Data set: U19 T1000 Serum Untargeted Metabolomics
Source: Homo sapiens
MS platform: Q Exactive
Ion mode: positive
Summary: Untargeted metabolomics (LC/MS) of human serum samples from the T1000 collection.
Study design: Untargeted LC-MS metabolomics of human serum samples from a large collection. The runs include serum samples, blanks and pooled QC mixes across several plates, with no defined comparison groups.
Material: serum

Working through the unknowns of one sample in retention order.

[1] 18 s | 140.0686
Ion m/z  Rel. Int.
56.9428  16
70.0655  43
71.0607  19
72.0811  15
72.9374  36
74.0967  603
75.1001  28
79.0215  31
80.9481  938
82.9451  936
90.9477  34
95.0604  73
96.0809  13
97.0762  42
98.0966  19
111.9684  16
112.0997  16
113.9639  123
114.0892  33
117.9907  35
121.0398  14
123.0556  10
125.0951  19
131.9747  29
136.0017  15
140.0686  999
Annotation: Low-mass fragments fit 95.0604 C5H7N2+. No confident formula. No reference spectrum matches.

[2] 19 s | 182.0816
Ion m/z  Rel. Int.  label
56.9428  35
69.0339  36
72.0811  35
72.9374  122
74.0967  29
80.9481  47
82.9450  35
90.9478  46
91.0542  43  C7H7+
95.0492  24
97.9689  22
113.9639  999
119.0494  193  C8H7O+
123.0443  371  C7H7O2+
125.0212  78
131.9746  227
136.0761  930  C8H10NO+
137.0462  154
137.0793  95
141.9589  261
147.0444  197  C9H7O2+
148.0475  20
154.9900  20
159.0132  56
159.9693  165
165.0549  395  C9H9O3+
166.0584  33
182.0815  42  C9H12NO3+ precursor
Annotation: Ion formula C9H12NO3+; adduct and structure open. Class: Carboxylic acids and derivatives.

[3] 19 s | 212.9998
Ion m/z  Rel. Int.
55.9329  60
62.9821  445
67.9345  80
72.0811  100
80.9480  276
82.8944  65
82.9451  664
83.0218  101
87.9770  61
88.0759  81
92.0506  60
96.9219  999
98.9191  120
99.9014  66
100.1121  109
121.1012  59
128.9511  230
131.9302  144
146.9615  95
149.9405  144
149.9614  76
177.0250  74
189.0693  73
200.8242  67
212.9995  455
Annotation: Likely inorganic or metal-containing ion.

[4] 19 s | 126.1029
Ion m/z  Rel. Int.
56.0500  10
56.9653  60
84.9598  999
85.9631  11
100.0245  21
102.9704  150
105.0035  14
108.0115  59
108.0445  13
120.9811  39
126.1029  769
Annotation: Tentative composition C6H12N3+. The call may need more than this one scan. Much of the strong signal is not assigned to this ion.

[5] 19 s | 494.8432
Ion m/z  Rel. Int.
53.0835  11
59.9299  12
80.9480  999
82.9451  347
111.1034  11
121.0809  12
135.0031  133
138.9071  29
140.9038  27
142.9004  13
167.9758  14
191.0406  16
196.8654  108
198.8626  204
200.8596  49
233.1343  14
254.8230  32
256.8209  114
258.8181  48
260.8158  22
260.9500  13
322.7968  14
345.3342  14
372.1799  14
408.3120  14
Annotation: Likely inorganic or metal-containing ion.

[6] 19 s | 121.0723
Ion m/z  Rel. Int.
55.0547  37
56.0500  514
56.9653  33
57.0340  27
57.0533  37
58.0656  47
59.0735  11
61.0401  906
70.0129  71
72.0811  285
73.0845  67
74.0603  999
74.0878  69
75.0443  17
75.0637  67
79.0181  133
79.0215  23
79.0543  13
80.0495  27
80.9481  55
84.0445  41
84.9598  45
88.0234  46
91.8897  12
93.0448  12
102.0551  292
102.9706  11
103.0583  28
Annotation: Tentative composition C2H9N4O2+. The call may need more than this one scan. Much of the strong signal is not assigned to this ion.

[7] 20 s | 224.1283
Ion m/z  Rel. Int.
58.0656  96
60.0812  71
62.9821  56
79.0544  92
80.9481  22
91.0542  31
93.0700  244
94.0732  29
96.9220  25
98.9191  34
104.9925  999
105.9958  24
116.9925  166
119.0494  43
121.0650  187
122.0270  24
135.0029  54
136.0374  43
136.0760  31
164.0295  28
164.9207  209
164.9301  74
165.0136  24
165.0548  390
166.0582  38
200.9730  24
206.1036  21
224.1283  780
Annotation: Tentative composition C12H18NO3+.

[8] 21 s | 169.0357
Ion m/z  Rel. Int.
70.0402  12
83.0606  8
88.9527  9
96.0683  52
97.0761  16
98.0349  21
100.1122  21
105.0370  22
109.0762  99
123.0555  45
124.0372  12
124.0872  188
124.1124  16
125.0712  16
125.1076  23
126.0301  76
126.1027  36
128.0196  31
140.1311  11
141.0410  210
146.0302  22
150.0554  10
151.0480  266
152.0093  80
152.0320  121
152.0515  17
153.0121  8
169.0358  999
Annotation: Ion formula C5H5N4O3+; adduct and structure open.

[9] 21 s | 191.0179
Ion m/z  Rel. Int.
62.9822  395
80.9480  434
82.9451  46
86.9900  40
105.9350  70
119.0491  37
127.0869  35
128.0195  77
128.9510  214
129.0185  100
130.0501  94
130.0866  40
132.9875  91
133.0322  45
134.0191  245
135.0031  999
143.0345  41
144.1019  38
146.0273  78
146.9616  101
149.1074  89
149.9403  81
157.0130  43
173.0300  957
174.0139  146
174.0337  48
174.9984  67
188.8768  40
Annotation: Ion formula C5H4N4NaO3+; adduct and structure open. Another ion of the same compound would help confirm this.

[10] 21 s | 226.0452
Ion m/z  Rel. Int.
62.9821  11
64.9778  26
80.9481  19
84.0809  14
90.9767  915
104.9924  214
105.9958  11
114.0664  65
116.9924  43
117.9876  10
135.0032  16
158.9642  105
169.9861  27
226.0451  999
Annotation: Likely inorganic or metal-containing ion.

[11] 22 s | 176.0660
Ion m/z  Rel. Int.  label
60.0561  207
70.0655  311  C4H8N+
71.0688  17
72.0811  83  C4H10N+
73.0845  7
98.0601  6
106.9920  6
112.0871  19
113.0711  50
114.0552  10
115.0867  25
116.0708  175
117.0740  14
118.0864  46
125.0029  6
128.9512  6
129.1024  63
130.0978  72
130.1229  8
135.0033  9
157.1083  12
158.0926  61
159.0765  84
159.9983  8
176.0661  999  C5H10N3O4+ precursor
Annotation: Tentative composition C5H10N3O4+. May be an in-source fragment.

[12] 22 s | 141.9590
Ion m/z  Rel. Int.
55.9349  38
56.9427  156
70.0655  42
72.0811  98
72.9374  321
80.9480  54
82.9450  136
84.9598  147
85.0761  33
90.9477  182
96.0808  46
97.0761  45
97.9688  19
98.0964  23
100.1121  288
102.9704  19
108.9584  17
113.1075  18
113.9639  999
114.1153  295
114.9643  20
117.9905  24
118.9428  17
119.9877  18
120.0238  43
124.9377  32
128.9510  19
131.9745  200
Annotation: Likely inorganic or metal-containing ion.

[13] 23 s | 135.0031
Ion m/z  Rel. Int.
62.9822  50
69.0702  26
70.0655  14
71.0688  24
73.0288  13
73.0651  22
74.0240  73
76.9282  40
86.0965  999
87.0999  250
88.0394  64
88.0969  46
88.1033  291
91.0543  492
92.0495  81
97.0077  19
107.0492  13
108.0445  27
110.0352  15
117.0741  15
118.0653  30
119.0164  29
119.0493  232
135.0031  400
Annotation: No confident formula. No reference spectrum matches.

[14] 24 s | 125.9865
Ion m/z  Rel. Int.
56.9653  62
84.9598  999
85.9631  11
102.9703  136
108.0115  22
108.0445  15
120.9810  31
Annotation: Reads as calcium adduct ion (CaC3H4NO2+).

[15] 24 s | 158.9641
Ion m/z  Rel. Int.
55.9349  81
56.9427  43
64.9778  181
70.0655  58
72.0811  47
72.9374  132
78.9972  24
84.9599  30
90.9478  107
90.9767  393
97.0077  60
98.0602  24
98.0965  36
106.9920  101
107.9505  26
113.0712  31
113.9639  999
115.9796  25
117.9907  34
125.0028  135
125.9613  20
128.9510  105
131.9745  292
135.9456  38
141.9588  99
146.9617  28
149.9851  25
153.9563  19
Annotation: Likely inorganic or metal-containing ion.

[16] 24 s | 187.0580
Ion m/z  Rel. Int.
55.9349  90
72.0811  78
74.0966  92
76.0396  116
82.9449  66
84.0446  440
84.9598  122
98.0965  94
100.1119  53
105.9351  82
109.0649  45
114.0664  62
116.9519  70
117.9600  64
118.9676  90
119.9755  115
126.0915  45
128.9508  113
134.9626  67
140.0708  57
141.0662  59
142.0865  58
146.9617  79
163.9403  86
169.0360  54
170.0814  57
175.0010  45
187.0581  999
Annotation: Tentative composition C6H12NaO5+. Another ion of the same compound would help confirm this.

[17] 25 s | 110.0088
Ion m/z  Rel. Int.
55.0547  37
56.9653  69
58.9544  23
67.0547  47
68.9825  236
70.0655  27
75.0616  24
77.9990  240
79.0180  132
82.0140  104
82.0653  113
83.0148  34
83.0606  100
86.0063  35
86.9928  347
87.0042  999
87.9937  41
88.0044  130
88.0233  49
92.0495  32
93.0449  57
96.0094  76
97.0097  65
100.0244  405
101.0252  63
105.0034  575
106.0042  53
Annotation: Reads as magnesium adduct ion (MgC3H4NO2+).

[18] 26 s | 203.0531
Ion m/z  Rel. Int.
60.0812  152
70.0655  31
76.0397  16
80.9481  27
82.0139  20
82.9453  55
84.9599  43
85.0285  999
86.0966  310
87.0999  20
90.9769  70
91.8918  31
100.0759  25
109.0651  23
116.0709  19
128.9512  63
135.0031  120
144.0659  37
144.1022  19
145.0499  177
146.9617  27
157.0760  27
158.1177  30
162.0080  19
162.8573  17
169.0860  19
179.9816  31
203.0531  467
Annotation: No confident formula. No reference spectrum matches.

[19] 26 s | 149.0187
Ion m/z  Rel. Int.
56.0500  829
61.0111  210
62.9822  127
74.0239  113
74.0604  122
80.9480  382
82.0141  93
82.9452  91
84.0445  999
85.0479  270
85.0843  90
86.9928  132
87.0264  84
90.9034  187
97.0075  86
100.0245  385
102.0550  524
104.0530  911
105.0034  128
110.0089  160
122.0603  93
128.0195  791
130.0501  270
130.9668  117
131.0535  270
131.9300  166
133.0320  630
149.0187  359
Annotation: Low-mass fragments fit 74.0239 C2H4NO2+. No confident formula. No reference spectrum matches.
